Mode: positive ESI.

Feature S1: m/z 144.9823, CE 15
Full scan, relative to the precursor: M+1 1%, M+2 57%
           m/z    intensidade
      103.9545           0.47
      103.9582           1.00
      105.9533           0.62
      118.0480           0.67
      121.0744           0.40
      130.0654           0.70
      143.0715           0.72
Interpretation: Best ion formula, uncertain: C5H2N2NaS+. This scan alone may not settle the call. Some main peaks are unassigned, so the spectrum may be mixed. Eluted at 12.4 min.

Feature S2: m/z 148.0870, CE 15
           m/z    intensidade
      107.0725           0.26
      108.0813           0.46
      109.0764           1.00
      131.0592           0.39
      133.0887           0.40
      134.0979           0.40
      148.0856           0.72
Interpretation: Best ion formula, uncertain: C8H10N3+. This scan alone may not settle the call. The spectrum may be mixed. Eluted at 12.4 min.
Peaks: 148.0856: C8H10N3+ (precursor); 131.0592: C8H7N2+ loss of NH3; 109.0764: C6H9N2+ loss of C2HN; 108.0813: C7H10N+ loss of CN2

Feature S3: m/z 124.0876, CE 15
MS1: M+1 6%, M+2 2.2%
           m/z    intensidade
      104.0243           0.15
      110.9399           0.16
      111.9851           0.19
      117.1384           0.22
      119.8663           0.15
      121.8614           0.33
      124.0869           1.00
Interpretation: The ion is C6H10N3+. This scan alone may not settle the call. Some main peaks are unassigned, so the spectrum may be mixed. Eluted at 12.6 min.

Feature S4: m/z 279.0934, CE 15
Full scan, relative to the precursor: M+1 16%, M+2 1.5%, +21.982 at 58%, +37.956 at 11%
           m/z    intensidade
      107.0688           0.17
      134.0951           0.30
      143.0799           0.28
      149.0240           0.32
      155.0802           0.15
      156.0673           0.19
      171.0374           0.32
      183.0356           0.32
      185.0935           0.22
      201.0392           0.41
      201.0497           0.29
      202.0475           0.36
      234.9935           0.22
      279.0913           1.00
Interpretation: The ion is C18H16OP+. This scan alone may not settle the call. Some main peaks are unassigned, so the spectrum may be mixed. Eluted at 12.7 min.

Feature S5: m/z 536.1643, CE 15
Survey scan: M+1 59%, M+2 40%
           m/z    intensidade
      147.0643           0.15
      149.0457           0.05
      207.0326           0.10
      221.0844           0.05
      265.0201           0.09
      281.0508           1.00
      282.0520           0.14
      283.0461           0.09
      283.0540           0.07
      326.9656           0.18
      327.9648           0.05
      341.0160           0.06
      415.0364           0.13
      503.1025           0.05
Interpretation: Likely siloxane background ion. Eluted at 12.8 min.

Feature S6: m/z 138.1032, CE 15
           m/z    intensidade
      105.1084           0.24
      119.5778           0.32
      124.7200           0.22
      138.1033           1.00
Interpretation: Best ion formula, uncertain: C7H12N3+. This scan alone may not settle the call. The spectrum may be mixed. Eluted at 12.8 min.

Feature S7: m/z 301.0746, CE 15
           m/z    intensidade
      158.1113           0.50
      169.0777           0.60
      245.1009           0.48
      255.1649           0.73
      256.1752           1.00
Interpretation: The ion is C18H15NaOP+. This ion alone may not settle the call. Some main peaks are unassigned, so the spectrum may be mixed. The spectrum may be mixed. Eluted at 12.9 min.

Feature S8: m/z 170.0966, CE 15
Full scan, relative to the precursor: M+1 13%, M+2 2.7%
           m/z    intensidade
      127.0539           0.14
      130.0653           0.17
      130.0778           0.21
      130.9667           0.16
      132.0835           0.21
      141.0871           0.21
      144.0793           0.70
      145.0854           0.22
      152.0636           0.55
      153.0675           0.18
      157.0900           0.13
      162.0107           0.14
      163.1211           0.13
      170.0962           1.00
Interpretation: The ion is C12H12N+. This scan alone may not settle the call. Eluted at 13.0 min.

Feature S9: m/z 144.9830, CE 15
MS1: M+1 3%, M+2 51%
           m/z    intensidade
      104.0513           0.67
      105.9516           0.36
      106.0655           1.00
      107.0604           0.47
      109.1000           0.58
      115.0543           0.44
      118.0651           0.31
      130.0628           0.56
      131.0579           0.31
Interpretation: Best ion formula, uncertain: C5H2N2NaS+. This scan alone may not settle the call. Some main peaks are unassigned, so the spectrum may be mixed. Eluted at 13.0 min.

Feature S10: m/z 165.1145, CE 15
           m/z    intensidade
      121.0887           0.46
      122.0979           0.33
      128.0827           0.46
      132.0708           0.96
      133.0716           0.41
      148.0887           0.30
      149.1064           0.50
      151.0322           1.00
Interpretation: Best ion formula, uncertain: C8H13N4+. This scan alone may not settle the call. Some main peaks are unassigned, so the spectrum may be mixed. The spectrum may be mixed. Eluted at 13.1 min.

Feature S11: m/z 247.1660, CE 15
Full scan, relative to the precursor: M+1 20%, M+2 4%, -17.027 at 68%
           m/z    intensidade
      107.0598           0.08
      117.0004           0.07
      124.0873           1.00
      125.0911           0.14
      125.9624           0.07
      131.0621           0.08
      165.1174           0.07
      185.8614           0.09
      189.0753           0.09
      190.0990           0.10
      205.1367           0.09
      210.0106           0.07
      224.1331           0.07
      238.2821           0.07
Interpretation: Best ion formula, uncertain: C11H23N2O4+. Eluted at 13.1 min.
Peaks: 107.0598: C6H7N2+

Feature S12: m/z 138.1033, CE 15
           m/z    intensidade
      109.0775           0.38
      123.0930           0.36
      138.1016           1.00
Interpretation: Ion C7H12N3+, likely [M+H]+ of C7H11N3; structure open. This scan alone may not settle the call. The spectrum may be mixed. Eluted at 13.2 min.
Candidates for C7H11N3 [M+H]+, with the chance of each: (2-imino-4-methyl-1-pyridinyl)methanamine, Cc1ccn(CN)c(=N)c1 0.08; 2,3,4,4a,5,8-hexahydropyrido[3,4-d]pyrimidine, C1=NCC2=NCNCC2C1 0.05; 2,3,3a,4-tetrahydroindazol-1-amine, NN1NCC2CC=CC=C21 0.05; none of these 0.82
Peaks: 138.1016: C7H12N3+ (precursor); 109.0775: C6H9N2+ loss of CH3N

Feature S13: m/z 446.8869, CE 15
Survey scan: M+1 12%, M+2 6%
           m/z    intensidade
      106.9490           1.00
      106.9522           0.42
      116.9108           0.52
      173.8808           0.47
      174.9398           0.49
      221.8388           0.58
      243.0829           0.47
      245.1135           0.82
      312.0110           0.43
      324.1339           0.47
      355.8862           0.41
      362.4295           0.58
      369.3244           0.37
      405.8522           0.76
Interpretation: Likely inorganic or metal-containing ion. This scan alone may not settle the call. Eluted at 13.2 min.

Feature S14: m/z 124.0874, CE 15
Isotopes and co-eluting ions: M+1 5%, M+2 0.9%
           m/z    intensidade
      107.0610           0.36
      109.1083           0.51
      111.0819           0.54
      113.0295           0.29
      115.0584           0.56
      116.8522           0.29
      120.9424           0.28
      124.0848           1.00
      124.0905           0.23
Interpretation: Best ion formula, uncertain: C6H10N3+. This scan alone may not settle the call. Eluted at 13.2 min.

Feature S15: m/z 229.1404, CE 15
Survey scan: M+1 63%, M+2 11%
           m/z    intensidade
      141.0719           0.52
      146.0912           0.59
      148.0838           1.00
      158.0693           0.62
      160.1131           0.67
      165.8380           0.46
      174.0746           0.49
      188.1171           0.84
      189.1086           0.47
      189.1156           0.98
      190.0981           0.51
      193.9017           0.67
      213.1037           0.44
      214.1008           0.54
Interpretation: By mass alone: 146.0912 C5H12N3O2+. Eluted at 13.3 min.

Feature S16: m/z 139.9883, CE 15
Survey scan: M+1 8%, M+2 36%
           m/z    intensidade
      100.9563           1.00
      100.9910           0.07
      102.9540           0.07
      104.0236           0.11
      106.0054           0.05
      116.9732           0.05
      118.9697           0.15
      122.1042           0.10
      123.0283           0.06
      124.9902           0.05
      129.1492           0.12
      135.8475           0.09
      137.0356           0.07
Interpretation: Likely inorganic or metal-containing ion. This scan alone may not settle the call. Eluted at 13.4 min.

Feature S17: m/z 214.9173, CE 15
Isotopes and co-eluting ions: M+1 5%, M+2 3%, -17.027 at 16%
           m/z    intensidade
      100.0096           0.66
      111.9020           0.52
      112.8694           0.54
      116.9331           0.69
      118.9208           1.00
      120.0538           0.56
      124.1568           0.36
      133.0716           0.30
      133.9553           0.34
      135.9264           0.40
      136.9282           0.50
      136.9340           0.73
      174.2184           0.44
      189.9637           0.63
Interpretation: Likely inorganic or metal-containing ion. This scan alone may not settle the call. Eluted at 13.5 min.

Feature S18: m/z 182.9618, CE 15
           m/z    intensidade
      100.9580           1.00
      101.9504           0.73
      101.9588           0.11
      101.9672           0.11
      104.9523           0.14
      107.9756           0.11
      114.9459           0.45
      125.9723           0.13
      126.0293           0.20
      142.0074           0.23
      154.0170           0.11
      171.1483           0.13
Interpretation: Likely inorganic or metal-containing ion. This scan alone may not settle the call. Eluted at 13.5 min.

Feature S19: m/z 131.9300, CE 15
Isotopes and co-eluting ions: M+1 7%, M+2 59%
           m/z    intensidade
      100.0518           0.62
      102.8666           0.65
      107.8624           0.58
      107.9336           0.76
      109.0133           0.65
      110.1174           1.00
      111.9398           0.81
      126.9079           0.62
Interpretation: Likely inorganic or metal-containing ion. This scan alone may not settle the call. Eluted at 13.6 min.

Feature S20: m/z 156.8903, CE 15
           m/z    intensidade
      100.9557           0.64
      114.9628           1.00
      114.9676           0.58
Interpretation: Likely inorganic or metal-containing ion. This scan alone may not settle the call. Eluted at 13.6 min.

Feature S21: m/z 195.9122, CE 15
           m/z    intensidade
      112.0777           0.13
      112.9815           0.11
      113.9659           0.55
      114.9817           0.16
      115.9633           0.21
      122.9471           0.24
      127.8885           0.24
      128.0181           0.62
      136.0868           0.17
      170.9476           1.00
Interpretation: Likely inorganic or metal-containing ion. This scan alone may not settle the call. Eluted at 13.6 min.

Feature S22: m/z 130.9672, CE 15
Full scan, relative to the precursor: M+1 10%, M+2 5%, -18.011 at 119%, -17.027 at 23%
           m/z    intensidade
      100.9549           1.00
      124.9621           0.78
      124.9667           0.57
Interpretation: Likely inorganic or metal-containing ion. This scan alone may not settle the call. Eluted at 13.7 min.

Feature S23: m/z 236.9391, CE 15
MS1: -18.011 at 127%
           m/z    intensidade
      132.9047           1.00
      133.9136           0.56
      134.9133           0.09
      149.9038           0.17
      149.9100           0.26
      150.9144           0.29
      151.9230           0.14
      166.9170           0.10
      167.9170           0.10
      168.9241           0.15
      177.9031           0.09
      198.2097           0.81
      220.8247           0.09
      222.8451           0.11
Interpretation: Likely inorganic or metal-containing ion. This scan alone may not settle the call. Eluted at 13.7 min.

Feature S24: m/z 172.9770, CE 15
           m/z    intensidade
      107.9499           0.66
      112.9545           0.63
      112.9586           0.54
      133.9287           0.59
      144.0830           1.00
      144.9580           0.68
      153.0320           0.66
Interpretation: Likely inorganic or metal-containing ion. This scan alone may not settle the call. The spectrum may be mixed. Eluted at 13.9 min.

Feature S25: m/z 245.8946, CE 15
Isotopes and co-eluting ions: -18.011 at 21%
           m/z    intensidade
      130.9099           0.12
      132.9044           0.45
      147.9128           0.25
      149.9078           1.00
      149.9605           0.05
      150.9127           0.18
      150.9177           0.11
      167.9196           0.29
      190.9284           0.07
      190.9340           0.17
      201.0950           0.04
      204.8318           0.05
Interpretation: Likely inorganic or metal-containing ion. Eluted at 13.9 min.

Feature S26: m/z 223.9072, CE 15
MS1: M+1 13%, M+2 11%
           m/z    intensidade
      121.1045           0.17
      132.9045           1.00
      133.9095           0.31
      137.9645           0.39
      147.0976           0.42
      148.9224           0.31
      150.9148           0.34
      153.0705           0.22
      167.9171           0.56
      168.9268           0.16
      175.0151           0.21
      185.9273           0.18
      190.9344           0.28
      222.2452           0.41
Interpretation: Likely inorganic or metal-containing ion. This scan alone may not settle the call. Eluted at 13.9 min.

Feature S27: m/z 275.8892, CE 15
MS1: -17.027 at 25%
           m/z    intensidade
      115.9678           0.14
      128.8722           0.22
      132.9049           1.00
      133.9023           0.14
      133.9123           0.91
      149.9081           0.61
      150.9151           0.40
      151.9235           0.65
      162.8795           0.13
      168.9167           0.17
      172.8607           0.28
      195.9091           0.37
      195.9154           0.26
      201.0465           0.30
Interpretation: Likely inorganic or metal-containing ion. This scan alone may not settle the call. Eluted at 14.0 min.

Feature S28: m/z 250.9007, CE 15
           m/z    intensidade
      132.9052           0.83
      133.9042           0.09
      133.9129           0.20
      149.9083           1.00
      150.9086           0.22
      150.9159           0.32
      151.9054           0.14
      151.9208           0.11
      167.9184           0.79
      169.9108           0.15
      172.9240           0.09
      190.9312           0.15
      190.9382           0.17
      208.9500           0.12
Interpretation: Likely inorganic or metal-containing ion. The spectrum may be mixed. Eluted at 14.0 min.

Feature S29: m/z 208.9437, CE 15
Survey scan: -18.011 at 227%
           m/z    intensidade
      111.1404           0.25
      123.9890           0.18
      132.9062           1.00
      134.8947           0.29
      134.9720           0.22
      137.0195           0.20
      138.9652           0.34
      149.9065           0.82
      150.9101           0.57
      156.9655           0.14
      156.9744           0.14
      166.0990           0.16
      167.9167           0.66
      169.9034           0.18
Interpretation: Likely inorganic or metal-containing ion. This scan alone may not settle the call. Eluted at 14.1 min.

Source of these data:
Instrument: Waters SYNAPT G2-S
